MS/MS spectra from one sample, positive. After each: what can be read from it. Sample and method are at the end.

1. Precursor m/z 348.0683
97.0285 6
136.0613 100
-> Likely formula C10H14N5O7P ([M+H]+, ion C10H15N5O7P+). Elutes at 7.6 min. Collision energy 35.
Ranked candidates for C10H14N5O7P [M+H]+: adenosine 5'-monophosphate, Nc1ncnc2c1ncn2C1OC(COP(=O)(O)O)C(O)C1O: 44%; 2'-Adenylic acid, Nc1ncnc2c1ncn2C1OC(CO)C(O)C1OP(=O)(O)O: 11%; Alpha-adenosine monophosphate, Nc1ncnc2ncn(C3OC(COP(=O)(O)O)C(O)C3O)c12: 4%; 3'-AMP, Nc1ncnc2c1ncn2C1OC(CO)C(OP(=O)(O)O)C1O: 3%; other: 38%
Peak formulas, by exact mass: m/z 97.0285 C5H5O2+; m/z 136.0613 C5H6N5+

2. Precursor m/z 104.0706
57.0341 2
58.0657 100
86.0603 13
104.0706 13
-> Likely 3-aminoisobutanoic acid, CC(CN)C(=O)O (C4H9NO2, [M+H]+). Elutes at 6.5 min. Collision energy 35.
Ranked candidates for C4H9NO2 [M+H]+: 3-aminoisobutanoic acid, CC(CN)C(=O)O: 70%; other: 30%
Peak formulas, by exact mass: m/z 58.0657 C3H8N+; m/z 86.0603 C4H8NO+; m/z 104.0706 precursor

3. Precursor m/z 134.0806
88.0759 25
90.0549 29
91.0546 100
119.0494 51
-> Likely formula C5H11NO3 ([M+H]+, ion C5H12NO3+). Some main peaks are unassigned, so the spectrum may be mixed. Elutes at 6.8 min. Collision energy 35.

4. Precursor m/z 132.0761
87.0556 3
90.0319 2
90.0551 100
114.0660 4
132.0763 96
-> Likely Creatine, CN(CC(=O)O)C(=N)N (C4H9N3O2, [M+H]+). Class: Carboxylic acids and derivatives. Elutes at 7.5 min. Collision energy 35.
Ranked candidates for C4H9N3O2 [M+H]+: Creatine, CN(CC(=O)O)C(=N)N: 85%; other: 15%
Peak formulas, by exact mass: m/z 90.0551 C3H8NO2+; m/z 132.0763 precursor

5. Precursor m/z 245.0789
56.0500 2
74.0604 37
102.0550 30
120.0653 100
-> Low-mass fragments fit 120.0653 C4H10NO3+, 102.0550 C4H8NO2+, 74.0604 C3H8NO+. Formula candidates: C6H17N2O6S+ 0.34; C8H14N4O3P+ 0.09. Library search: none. Elutes at 6.9 min. Collision energy 35.

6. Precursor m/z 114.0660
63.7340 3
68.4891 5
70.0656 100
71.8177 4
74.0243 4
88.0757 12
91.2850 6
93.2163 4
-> Likely formula C4H7N3O ([M+H]+, ion C4H8N3O+). Elutes at 7.8 min. Collision energy 35.

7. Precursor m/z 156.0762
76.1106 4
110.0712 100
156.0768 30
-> Likely formula C6H9N3O2 ([M+H]+, ion C6H10N3O2+). This scan alone may not settle the call. Elutes at 6.6 min. Collision energy 35.
Ranked candidates for C6H9N3O2 [M+H]+: histidine, NC(Cc1c[nH]cn1)C(=O)O: 35%; 3-(1-Pyrazolyl)-alanine, NC(Cn1cccn1)C(=O)O: 4%; Cc1ncc(N)n1CC(=O)O (in silico): 3%; other: 58%
Peak formulas, by exact mass: m/z 110.0712 C5H8N3+; m/z 156.0768 precursor

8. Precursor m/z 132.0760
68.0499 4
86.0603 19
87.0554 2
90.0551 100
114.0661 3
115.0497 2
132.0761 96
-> [M+H]+ of C4H9N3O2; a weak lead is Creatine, CN(CC(=O)O)C(=N)N or something close to it. Elutes at 7.1 min. Collision energy 35.
Ranked candidates for C4H9N3O2 [M+H]+: Creatine, CN(CC(=O)O)C(=N)N: 43%; other: 57%
Peak formulas, by exact mass: m/z 90.0551 C3H8NO2+; m/z 132.0761 precursor

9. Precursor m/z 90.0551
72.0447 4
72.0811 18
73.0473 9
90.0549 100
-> Ion formula C3H8NO2+; adduct and structure open. Elutes at 7.7 min. Collision energy 35.

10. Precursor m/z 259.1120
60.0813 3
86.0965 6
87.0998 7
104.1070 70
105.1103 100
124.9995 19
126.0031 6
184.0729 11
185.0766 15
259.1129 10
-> Ion formula C8H21NO6P+; adduct and structure open. The selected precursor is its M+1 isotope peak. Elutes at 7.6 min. Collision energy 35.

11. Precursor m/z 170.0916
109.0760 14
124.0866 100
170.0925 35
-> Likely 1-Methyl-L-histidine, Cn1cnc(CC(N)C(=O)O)c1 (C7H11N3O2, [M+H]+). Class: Carboxylic acids and derivatives. Elutes at 6.7 min. Collision energy 35.
Ranked candidates for C7H11N3O2 [M+H]+: 1-Methyl-L-histidine, Cn1cnc(CC(N)C(=O)O)c1: 79%; 3-methylhistidine, Cn1cncc1CC(N)C(=O)O: 4%; other: 17%
Peak formulas, by exact mass: m/z 109.0760 C6H9N2+; m/z 124.0866 C6H10N3+; m/z 170.0925 precursor

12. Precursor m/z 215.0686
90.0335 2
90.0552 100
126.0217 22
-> Low-mass fragments fit 90.0552 C3H8NO2+. No formula scored well. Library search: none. Elutes at 7.5 min. Collision energy 35.

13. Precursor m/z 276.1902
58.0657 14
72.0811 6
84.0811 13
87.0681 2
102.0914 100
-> Likely formula C12H25N3O4 ([M+H]+, ion C12H26N3O4+). Class: Carboxylic acids and derivatives. Elutes at 6.9 min. Collision energy 70.
Peak formulas, by exact mass: m/z 58.0657 C3H8N+; m/z 72.0811 C4H10N+; m/z 84.0811 C5H10N+; m/z 102.0914 C5H12NO+

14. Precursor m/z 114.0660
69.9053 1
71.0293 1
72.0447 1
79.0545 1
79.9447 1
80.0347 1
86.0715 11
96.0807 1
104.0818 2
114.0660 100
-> [M+H]+ of C4H7N3O; a weak lead is Creatinine, CN1CC(=O)NC1=N or something close to it. Class: Carboxylic acids and derivatives. Elutes at 7.6 min. Collision energy 35.
Ranked candidates: Creatinine, CN1CC(=O)NC1=N as [M+H]+: 26%; Creatine, CN(CC(=O)O)C(=N)N as [M+H-H2O]+: 7%; other: 67%
Peak formulas, by exact mass: m/z 72.0447 C3H6NO+; m/z 86.0715 C3H8N3+; m/z 114.0660 precursor

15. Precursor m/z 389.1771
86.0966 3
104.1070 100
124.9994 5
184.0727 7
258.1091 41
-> Low-mass fragments fit 104.1070 C5H14NO+. Possible markers: 104.1070 (choline). Formula candidates: C17H26N4NaO5+ 0.12. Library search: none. Elutes at 7.2 min. Collision energy 35.

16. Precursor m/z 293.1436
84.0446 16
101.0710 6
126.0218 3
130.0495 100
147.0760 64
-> The ion at 147.0760 would be the monomer if this is a proton-bound dimer. Low-mass fragments fit 147.0760 C5H11N2O3+, 130.0495 C5H8NO3+, 101.0710 C4H9N2O+, 84.0446 C4H6NO+. Possible markers: 84.0446 (glutamate or glutamine fragment). No formula scored well. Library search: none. Elutes at 7.5 min. Collision energy 35.

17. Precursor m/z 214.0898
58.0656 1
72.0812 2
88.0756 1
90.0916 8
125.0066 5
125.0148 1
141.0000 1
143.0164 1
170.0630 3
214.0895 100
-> Best ion formula, uncertain: C7H18NO4S+. The selected precursor is its M+2 isotope peak. Elutes at 6.7 min. Collision energy 35.

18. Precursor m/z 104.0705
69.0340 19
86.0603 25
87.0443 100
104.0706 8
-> Mass differences fit NH3 to 87.0443, H2O to 86.0603, H2O + NH3 to 69.0340. Low-mass fragments fit 87.0443 C4H7O2+, 86.0603 C4H8NO+. No formula scored well. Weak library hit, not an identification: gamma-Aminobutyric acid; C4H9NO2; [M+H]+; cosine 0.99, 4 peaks. Elutes at 7.7 min. Collision energy 35.

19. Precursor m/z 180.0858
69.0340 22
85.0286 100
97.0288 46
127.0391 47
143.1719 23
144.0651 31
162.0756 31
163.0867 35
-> [M+H]+ of C6H13NO5; best candidate, uncertain: 2-amino-6-(hydroxymethyl)oxane-3,4,5-triol, NC1OC(CO)C(O)C(O)C1O. Class: Organooxygen compounds. Elutes at 7.0 min. Collision energy 35.
Ranked candidates for C6H13NO5 [M+H]+: 2-amino-6-(hydroxymethyl)oxane-3,4,5-triol, NC1OC(CO)C(O)C(O)C1O: 58%; 3-amino-3-deoxy-glucopyranose, NC1C(O)C(O)OC(CO)C1O: 4%; 2-amino-5-[(1R)-1,2-dihydroxyethyl]oxolane-3,4-diol, NC1OC(C(O)CO)C(O)C1O: 3%; Glucosamine, NC1C(O)OC(CO)C(O)C1O: 3%; other: 32%
Peak formulas, by exact mass: m/z 69.0340 C4H5O+; m/z 85.0286 C4H5O2+; m/z 97.0288 C5H5O2+; m/z 127.0391 C6H7O3+; m/z 144.0651 C6H10NO3+; m/z 162.0756 C6H12NO4+

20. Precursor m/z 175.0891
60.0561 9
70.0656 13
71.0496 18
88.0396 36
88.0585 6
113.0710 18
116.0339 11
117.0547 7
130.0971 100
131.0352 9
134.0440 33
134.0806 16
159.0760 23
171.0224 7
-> Low-mass fragments fit 113.0710 C5H9N2O+, 71.0496 C4H7O+, 70.0656 C4H8N+. No formula scored well. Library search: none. Elutes at 7.7 min. Collision energy 35.

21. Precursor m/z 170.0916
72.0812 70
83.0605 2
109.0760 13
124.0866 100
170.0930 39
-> Likely 1-Methyl-L-histidine, Cn1cnc(CC(N)C(=O)O)c1 (C7H11N3O2, [M+H]+). Class: Carboxylic acids and derivatives. The spectrum may be mixed. Elutes at 7.0 min. Collision energy 35.
Ranked candidates for C7H11N3O2 [M+H]+: 1-Methyl-L-histidine, Cn1cnc(CC(N)C(=O)O)c1: 76%; 3-methylhistidine, Cn1cncc1CC(N)C(=O)O: 4%; other: 20%
Peak formulas, by exact mass: m/z 72.0812 C4H10N+; m/z 109.0760 C6H9N2+; m/z 124.0866 C6H10N3+; m/z 170.0930 precursor

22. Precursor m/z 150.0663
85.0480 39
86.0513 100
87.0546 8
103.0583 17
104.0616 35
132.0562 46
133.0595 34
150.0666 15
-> Ion formula C5H10NO4+; adduct and structure open. The selected precursor is its M+2 isotope peak. Elutes at 7.7 min. Collision energy 35.

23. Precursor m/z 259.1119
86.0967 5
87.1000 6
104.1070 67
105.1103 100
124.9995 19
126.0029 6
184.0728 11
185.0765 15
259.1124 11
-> Ion formula C8H21NO6P+; adduct and structure open. The selected precursor is its M+1 isotope peak. Elutes at 7.2 min. Collision energy 35.

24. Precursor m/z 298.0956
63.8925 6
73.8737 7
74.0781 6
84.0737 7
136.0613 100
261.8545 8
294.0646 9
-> [M+H]+ of C11H15N5O3S; a weak lead is 5'-methylthioadenosine, CSCC1OC(n2cnc3c(N)ncnc32)C(O)C1O or something close to it. Elutes at 7.0 min. Collision energy 35.
Ranked candidates for C11H15N5O3S [M+H]+: 5'-methylthioadenosine, CSCC1OC(n2cnc3c(N)ncnc32)C(O)C1O: 32%; CSC1C(O)C(CO)OC1n1cnc2c(N)ncnc21: 5%; other: 63%
Peak formulas, by exact mass: m/z 136.0613 C5H6N5+

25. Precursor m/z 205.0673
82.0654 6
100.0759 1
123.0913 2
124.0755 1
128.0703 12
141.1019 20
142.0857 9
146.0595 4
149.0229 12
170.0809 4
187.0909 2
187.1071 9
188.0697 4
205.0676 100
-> Best ion formula, uncertain: C6H14NaO6+. Elutes at 6.7 min. Collision energy 35.

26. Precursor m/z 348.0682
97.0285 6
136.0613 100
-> Likely adenosine 5'-monophosphate, Nc1ncnc2c1ncn2C1OC(COP(=O)(O)O)C(O)C1O (C10H14N5O7P, [M+H]+). Class: Purine nucleotides. Elutes at 7.3 min. Collision energy 35.
Ranked candidates for C10H14N5O7P [M+H]+: adenosine 5'-monophosphate, Nc1ncnc2c1ncn2C1OC(COP(=O)(O)O)C(O)C1O: 78%; 2'-Adenylic acid, Nc1ncnc2c1ncn2C1OC(CO)C(O)C1OP(=O)(O)O: 4%; other: 18%
Peak formulas, by exact mass: m/z 97.0285 C5H5O2+; m/z 136.0613 C5H6N5+ protonated adenine

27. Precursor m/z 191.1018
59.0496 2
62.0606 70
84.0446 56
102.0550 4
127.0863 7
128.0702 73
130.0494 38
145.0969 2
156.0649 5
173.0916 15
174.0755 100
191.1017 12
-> [M+H]+ of C7H14N2O4; best candidate, uncertain: n5-(2-hydroxyethyl)-l-glutamine, NC(CCC(=O)NCCO)C(=O)O. Class: Carboxylic acids and derivatives. Elutes at 6.7 min. Collision energy 35.
Ranked candidates for C7H14N2O4 [M+H]+: n5-(2-hydroxyethyl)-l-glutamine, NC(CCC(=O)NCCO)C(=O)O: 65%; 2-amino-5-(2-aminoethoxy)-5-oxopentanoic acid, NCCOC(=O)CCC(N)C(=O)O: 12%; other: 23%
Peak formulas, by exact mass: m/z 62.0606 C2H8NO+; m/z 84.0446 C4H6NO+; m/z 127.0863 C6H11N2O+; m/z 128.0702 C6H10NO2+; m/z 130.0494 C5H8NO3+; m/z 156.0649 C7H10NO3+; m/z 173.0916 C7H13N2O3+; m/z 174.0755 C7H12NO4+; m/z 191.1017 precursor

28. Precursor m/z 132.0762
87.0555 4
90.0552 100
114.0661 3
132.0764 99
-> Likely Creatine, CN(CC(=O)O)C(=N)N (C4H9N3O2, [M+H]+). Class: Carboxylic acids and derivatives. Elutes at 7.9 min. Collision energy 35.
Ranked candidates for C4H9N3O2 [M+H]+: Creatine, CN(CC(=O)O)C(=N)N: 85%; other: 15%
Peak formulas, by exact mass: m/z 90.0552 C3H8NO2+; m/z 132.0764 precursor

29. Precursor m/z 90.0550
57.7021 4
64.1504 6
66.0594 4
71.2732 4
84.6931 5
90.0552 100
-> Ion formula C3H8NO2+; adduct and structure open. Possibly formed in the source. Elutes at 7.3 min. Collision energy 35.

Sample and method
Species: Mus musculus
Acquired on: Thermo Q Exactive Orbitrap
Preparation in this study: Tissue homogenized in 80% methanol by bead mill, serum extracted with methanol, dried and reconstituted in 50% acetonitrile; ZIC-pHILIC UHPLC on Q Exactive Orbitrap, polarity switching.
Study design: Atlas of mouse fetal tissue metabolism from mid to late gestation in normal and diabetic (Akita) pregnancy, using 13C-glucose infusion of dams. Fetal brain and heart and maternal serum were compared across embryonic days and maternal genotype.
Treatment: 13C-glucose infusion of dam for 3 hours
Health: diabetic pregnancy (hyperglycemic)
Material: fetal brain
Time: embryonic day 18
Genotype: Akita diabetic dam
Project: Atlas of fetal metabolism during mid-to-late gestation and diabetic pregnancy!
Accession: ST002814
